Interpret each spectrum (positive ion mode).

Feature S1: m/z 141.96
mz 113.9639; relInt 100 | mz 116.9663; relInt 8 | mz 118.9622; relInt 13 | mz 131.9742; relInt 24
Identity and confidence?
Reads as inorganic or metal-containing ion. RT 4.4 min.

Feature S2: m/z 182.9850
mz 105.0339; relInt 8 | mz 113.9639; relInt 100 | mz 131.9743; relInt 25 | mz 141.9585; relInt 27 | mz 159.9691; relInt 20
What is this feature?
Reads as inorganic or metal-containing ion. RT 4.2 min.

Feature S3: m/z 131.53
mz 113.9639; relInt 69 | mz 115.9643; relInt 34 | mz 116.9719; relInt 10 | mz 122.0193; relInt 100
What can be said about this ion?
Reads as inorganic or metal-containing ion. RT 4.3 min.

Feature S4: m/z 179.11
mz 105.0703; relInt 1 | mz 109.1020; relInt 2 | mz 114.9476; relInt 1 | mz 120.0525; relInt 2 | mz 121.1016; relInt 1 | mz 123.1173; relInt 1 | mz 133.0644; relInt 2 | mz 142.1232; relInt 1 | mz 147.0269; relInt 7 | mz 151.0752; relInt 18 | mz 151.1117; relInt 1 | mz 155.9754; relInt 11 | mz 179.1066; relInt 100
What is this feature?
Unassigned. RT 4.2 min.

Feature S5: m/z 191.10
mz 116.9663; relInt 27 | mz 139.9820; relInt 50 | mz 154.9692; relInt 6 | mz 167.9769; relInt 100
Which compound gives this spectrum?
Reads as inorganic or metal-containing ion. RT 4.0 min.

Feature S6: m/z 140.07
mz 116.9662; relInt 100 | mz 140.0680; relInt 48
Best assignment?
Reads as inorganic or metal-containing ion. RT 4.2 min.

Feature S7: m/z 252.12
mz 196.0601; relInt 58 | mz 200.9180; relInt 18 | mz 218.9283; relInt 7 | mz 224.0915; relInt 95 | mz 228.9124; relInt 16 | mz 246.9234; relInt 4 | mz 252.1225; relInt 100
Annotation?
Unassigned. RT 4.2 min.

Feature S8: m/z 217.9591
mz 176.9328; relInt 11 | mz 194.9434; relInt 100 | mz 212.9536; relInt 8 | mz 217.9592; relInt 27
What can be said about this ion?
Reads as inorganic or metal-containing ion. RT 4.1 min.

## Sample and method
MS platform: qExactive
Run type: blank
Method: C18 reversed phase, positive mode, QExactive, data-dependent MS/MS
Project: Fermentation Festival Samples GNPS
Repository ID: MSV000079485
